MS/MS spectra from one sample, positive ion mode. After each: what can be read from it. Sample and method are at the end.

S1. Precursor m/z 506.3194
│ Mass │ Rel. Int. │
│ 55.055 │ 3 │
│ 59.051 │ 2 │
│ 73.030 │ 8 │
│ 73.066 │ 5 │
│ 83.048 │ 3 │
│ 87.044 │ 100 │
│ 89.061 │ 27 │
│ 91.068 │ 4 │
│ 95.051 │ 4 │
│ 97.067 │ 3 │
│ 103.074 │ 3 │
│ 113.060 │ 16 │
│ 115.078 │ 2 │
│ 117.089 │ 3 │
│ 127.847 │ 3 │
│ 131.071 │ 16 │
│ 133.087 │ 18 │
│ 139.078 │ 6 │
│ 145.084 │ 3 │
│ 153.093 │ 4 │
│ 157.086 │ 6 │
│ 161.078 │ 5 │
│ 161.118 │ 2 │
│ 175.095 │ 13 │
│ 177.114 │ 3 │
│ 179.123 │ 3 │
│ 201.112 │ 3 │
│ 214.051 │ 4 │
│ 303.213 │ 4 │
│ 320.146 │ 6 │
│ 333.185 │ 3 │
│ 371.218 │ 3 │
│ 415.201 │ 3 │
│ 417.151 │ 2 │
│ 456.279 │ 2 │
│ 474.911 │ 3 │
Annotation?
Unassigned. Retention 8.6 min.

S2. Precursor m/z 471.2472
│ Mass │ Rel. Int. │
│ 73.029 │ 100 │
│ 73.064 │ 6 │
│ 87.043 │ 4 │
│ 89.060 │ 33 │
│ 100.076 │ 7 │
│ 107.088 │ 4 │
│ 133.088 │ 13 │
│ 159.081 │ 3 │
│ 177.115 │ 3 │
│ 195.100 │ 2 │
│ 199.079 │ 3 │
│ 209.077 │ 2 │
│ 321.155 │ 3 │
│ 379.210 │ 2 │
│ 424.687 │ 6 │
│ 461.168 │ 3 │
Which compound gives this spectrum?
Likely formula C20H38O12 ([M+H]+, ion C20H39O12+). Retention 9.4 min.
Candidates for C20H38O12 [M+H]+, with the chance of each: O=C(O)CCOCCOCCOCCOCCOCCOCCOCCOCCC(=O)O: 0.44; other: 0.56
Peaks: m/z 89.060 C4H9O2+; m/z 73.029 C3H5O2+

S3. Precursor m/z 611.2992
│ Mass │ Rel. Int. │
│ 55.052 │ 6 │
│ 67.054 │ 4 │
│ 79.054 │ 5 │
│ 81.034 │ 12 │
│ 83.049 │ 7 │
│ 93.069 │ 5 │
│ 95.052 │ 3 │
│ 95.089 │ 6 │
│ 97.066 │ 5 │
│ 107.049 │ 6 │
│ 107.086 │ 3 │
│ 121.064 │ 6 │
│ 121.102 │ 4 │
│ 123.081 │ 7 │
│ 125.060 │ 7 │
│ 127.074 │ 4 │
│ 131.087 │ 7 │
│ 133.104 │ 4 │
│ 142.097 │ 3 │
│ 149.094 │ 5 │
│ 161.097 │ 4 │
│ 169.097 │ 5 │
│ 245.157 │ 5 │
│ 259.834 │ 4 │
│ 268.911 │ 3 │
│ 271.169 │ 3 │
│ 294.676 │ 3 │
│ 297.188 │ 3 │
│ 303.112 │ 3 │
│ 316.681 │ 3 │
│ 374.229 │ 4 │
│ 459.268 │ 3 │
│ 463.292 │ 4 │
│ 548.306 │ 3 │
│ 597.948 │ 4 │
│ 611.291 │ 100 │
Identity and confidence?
Not annotated. Retention 9.5 min.

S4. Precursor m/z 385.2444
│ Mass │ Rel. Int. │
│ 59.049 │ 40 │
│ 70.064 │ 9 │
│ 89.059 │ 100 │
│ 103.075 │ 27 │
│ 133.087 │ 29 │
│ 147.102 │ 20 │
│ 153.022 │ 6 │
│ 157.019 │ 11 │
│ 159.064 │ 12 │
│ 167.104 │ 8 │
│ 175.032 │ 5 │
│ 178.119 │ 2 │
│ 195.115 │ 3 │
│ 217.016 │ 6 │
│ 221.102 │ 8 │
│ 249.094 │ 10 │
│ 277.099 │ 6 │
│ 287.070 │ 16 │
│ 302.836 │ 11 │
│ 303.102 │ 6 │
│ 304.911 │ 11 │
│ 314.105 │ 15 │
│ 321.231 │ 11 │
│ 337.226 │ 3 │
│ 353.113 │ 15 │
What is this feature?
Best ion formula, uncertain: C17H37O9+. This scan alone may not settle the call. Retention 8.6 min.

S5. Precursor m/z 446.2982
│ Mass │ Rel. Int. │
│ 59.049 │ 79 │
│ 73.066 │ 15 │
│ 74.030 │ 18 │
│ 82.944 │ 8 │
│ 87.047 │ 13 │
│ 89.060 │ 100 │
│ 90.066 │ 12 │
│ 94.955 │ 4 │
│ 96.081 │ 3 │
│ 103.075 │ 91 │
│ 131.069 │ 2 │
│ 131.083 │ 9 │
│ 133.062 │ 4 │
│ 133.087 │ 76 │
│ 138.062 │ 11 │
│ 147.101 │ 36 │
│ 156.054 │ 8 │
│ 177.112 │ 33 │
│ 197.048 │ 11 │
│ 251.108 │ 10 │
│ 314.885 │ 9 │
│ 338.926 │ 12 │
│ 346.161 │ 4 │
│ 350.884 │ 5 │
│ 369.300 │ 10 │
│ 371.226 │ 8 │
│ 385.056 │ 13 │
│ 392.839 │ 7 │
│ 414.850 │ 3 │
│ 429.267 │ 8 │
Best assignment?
Unassigned. Retention 9.0 min.

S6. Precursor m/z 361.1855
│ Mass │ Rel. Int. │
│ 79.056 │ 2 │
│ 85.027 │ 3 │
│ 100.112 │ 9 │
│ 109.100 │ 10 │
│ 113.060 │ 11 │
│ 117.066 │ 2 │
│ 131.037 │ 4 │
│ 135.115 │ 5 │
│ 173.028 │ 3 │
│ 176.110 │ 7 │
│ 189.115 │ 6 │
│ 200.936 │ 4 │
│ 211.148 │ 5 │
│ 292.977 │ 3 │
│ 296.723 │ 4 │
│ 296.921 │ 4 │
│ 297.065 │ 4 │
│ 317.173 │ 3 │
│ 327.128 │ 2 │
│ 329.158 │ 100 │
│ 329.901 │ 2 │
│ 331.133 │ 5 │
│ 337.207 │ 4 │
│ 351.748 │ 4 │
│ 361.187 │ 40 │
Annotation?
Best ion formula, uncertain: C15H30NaO8+. Retention 9.5 min.
Peaks: m/z 361.187 C15H30NaO8+ (precursor); m/z 329.158 C14H26NaO7+ (loss of CH4O); m/z 113.060 C6H9O2+

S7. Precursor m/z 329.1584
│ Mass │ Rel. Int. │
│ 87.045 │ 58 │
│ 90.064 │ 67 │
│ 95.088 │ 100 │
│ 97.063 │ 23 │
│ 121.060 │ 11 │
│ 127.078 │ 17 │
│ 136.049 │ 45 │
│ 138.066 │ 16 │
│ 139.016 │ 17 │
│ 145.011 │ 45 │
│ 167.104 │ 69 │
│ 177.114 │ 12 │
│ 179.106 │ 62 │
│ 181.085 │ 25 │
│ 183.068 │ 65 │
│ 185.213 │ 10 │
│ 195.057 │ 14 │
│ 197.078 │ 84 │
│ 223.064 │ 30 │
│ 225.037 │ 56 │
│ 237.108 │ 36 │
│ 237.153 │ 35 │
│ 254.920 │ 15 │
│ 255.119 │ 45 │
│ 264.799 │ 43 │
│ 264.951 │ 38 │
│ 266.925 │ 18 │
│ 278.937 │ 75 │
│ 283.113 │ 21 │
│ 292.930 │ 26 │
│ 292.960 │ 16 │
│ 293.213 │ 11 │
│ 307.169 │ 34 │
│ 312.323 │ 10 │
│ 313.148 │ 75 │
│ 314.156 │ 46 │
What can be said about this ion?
Losses from the precursor: C6H10O5 to 167.104. Retention 9.5 min.

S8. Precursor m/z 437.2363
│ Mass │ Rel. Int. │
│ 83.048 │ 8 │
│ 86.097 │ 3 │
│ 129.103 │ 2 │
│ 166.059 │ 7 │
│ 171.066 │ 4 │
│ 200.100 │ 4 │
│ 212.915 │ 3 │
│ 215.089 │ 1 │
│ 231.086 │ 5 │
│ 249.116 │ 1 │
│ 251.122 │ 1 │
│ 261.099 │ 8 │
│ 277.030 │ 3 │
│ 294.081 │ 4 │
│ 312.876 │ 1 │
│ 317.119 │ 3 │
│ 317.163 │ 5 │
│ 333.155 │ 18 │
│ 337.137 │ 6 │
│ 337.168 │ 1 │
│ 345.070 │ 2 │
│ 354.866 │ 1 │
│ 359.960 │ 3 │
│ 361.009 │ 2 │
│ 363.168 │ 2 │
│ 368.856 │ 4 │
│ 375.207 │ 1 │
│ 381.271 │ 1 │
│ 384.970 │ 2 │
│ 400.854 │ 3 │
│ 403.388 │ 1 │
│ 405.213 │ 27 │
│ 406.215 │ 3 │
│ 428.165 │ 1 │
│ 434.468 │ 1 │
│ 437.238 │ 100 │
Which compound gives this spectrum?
No annotation. Retention 8.9 min.

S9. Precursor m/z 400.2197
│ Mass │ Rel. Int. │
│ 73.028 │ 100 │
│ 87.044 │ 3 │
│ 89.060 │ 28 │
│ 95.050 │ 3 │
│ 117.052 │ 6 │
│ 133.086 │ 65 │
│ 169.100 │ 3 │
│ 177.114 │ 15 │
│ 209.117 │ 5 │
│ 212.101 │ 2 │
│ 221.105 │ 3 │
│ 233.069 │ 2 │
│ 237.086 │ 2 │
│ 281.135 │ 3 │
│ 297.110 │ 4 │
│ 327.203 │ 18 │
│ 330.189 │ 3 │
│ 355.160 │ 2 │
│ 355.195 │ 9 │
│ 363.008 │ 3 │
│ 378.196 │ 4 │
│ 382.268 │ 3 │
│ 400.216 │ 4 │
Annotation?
Best ion formula, uncertain: C16H34NO10+. Retention 8.6 min.
Candidates for C16H30O10 [M+NH4]+, with the chance of each: O=C(O)CCOCCOCCOCCOCCOCCOCCC(=O)O: 0.38; O=COCCOCCOCCOCCOCCOCCOCCOC=O (in silico): 0.03; other: 0.59
Peaks: m/z 400.216 C16H34NO10+ (precursor); m/z 327.203 C14H31O8+ (loss of C2H3NO2); m/z 177.114 C8H17O4+; m/z 133.086 C6H13O3+; m/z 89.060 C4H9O2+; m/z 73.028 C3H5O2+

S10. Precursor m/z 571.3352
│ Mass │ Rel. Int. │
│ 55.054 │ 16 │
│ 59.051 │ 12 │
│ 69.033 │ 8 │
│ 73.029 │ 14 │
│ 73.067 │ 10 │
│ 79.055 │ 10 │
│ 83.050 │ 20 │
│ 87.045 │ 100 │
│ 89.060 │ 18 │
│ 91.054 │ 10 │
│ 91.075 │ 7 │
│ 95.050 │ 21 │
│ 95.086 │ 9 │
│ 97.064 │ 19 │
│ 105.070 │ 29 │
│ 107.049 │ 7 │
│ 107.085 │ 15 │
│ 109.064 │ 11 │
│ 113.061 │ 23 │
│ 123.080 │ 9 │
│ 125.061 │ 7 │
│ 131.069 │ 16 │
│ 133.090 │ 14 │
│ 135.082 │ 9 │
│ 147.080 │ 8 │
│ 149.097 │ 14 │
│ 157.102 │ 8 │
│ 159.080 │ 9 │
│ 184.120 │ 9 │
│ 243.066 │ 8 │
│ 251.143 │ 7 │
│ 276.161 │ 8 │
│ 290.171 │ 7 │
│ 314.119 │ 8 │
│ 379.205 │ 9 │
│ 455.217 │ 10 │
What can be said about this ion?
No confident match or formula. Retention 9.5 min.

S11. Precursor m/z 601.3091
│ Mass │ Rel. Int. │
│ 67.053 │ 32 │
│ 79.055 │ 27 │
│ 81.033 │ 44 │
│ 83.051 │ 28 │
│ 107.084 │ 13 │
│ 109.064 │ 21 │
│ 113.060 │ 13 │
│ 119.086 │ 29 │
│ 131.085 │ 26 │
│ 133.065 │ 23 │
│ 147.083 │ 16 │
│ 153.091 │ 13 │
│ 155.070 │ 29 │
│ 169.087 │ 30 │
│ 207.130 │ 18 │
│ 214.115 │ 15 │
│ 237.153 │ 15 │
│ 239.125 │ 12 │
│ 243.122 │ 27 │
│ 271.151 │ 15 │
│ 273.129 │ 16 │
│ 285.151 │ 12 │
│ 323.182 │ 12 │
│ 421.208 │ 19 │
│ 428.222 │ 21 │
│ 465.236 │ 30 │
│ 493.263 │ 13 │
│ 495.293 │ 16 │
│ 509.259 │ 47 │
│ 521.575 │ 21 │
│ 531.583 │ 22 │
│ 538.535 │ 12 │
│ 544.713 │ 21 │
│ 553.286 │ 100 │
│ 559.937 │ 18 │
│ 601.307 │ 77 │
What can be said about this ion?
Not annotated. Retention 8.8 min.

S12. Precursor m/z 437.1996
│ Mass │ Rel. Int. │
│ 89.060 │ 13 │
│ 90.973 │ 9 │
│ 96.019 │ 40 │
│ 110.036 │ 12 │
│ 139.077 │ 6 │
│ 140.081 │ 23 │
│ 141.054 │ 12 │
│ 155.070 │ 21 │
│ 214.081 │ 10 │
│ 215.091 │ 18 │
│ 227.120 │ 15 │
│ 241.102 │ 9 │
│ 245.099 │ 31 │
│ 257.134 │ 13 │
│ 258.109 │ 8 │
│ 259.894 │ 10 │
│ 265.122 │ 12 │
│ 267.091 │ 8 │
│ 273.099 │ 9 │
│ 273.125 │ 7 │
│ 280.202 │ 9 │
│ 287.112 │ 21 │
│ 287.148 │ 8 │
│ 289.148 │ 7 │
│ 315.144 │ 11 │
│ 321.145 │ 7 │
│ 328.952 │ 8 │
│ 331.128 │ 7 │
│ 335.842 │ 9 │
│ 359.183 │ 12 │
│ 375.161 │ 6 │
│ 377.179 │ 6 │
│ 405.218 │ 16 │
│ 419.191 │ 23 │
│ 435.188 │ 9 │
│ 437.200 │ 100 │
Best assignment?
Losses from the precursor: C6H12O6 to 257.134. Retention 8.6 min.

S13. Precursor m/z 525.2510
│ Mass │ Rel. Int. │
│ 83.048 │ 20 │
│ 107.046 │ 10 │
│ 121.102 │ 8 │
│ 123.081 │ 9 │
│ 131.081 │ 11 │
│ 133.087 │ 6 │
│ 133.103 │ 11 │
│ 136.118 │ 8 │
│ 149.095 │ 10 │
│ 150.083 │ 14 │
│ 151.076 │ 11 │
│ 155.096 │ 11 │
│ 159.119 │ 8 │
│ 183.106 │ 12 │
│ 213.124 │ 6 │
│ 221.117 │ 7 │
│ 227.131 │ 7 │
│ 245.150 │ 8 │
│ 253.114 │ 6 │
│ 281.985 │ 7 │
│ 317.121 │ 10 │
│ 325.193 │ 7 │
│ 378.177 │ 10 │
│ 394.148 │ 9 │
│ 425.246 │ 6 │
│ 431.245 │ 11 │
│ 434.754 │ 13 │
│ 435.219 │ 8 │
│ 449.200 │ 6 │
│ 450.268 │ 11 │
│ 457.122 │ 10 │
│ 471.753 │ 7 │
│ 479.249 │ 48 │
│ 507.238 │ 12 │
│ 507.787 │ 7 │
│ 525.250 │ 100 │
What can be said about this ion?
Losses from the precursor: H2O to 507.238. Retention 9.2 min.

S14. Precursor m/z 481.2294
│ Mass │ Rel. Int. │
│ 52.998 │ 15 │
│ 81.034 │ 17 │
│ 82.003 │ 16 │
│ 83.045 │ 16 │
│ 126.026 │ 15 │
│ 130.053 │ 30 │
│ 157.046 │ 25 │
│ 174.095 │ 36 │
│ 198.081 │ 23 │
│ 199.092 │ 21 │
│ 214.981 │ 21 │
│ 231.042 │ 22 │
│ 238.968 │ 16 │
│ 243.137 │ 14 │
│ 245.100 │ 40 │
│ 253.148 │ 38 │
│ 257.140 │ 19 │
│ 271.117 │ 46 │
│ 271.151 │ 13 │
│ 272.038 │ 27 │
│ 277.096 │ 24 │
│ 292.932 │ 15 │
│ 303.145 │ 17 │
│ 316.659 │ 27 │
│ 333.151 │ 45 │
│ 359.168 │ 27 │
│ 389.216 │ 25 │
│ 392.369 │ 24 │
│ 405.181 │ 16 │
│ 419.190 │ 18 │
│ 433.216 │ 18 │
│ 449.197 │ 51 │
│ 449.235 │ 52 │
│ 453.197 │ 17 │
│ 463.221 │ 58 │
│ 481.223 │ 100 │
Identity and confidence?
Losses from the precursor: C2H4 to 453.197. Retention 9.0 min.

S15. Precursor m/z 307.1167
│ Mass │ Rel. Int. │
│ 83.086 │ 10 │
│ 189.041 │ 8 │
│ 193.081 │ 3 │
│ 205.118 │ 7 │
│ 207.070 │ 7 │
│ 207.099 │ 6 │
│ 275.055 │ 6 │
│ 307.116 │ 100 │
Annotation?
The ion is C14H20NaO6+. This ion alone may not settle the call. Retention 8.6 min.

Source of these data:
Sample origin: Mus musculus
MS platform: 6545 Q-TOF LC/MS
Study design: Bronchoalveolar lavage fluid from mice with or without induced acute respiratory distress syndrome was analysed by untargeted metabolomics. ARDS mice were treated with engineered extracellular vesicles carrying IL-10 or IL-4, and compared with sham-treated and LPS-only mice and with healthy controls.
Sample: material: bronchoalveolar lavage fluid; extract: chloroform-methanol-water (1:3:1); latitude and longitude as deposited: 40.00 N, 83.02 W; health: ARDS (acute respiratory distress syndrome); treatment: IL-10 engineered extracellular vesicles
Project: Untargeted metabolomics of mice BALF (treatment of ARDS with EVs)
